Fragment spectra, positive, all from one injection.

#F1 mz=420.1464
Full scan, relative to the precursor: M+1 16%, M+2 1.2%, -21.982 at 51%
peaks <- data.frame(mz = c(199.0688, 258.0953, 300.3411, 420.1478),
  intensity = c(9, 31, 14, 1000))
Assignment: Tentatively COC1C(O)C(CO)OC(OC2C(O)C(CO)OC(O)C2NC(C)=O)C1O or a related isomer (C15H27NO11, [M+Na]+). Likely class: Organooxygen compounds. Another ion of the same compound would help confirm this. (p = 0.50). Elutes at 521 s.
Peak assignments: 258.0953: C9H17NNaO6+; 420.1478: precursor

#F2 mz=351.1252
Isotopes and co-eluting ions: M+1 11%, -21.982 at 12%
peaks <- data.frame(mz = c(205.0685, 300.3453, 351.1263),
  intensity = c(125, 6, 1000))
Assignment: Ion formula probably C12H24NaO10+. (p = 0.56). Elutes at 604 s.
Peak assignments: 205.0685: C6H14NaO6+; 351.1263: precursor

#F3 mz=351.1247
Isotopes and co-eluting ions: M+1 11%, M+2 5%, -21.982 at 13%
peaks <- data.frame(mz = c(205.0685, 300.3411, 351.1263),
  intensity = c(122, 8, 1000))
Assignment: Ion formula probably C12H24NaO10+. (p = 0.56). Elutes at 614 s.
Peak assignments: 205.0685: C6H14NaO6+; 351.1263: precursor

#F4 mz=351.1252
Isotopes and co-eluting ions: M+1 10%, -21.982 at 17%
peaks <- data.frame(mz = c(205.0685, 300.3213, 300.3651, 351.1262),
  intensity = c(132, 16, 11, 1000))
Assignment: Ion formula probably C12H24NaO10+. (p = 0.72). Elutes at 615 s.
Possible structures for C12H24O10 [M+Na]+ (probability): alpha-Fucp-(1->3)-mannitol, CC1OC(OC(C(O)CO)C(O)C(O)CO)C(O)C(O)C1O 0.09; CC1OC(OCC(O)C(O)C(O)C(O)CO)C(O)C(O)C1O 0.04; alpha-Fucp-(1->2)-Man-OH, CC1OC(OC(CO)C(O)C(O)C(O)CO)C(O)C(O)C1O 0.03; other 0.84
Peak assignments: 205.0685: C6H14NaO6+; 351.1262: precursor

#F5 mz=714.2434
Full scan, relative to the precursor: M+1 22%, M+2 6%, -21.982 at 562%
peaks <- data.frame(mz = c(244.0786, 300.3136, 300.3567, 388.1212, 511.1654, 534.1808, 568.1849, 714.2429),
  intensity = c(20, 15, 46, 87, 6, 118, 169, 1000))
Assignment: Tentatively alpha-Galp-(1->3)-Galp-(1->4)-[alpha-Fucp-(1->3)]-GlcpNAc, CC(=O)NC1C(O)OC(CO)C(OC2OC(CO)C(O)C(OC3OC(CO)C(O)C(O)C3O)C2O)C1OC1OC(C)C(O)C(O)C1O or a related isomer (C26H45NO20, [M+Na]+). (p = 0.53). Elutes at 803 s.
Peak assignments: 244.0786: C8H15NNaO6+; 388.1212: C14H23NNaO10+; 534.1808: C20H33NNaO14+; 568.1849: C20H35NNaO16+; 714.2429: precursor

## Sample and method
Source: Homo sapiens
Acquired on: Thermo Q Exactive HF hybrid Orbitrap
Preparation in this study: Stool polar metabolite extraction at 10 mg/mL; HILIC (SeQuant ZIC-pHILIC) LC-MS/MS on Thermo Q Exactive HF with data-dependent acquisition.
Time: infancy
Clinical group: peanut allergic
Material: feces
Sample: chromatography: HILIC; SeQuant ZIC-pHILIC (150 x 2.1 mm,5um); allergic infant: Allergic infant
Project: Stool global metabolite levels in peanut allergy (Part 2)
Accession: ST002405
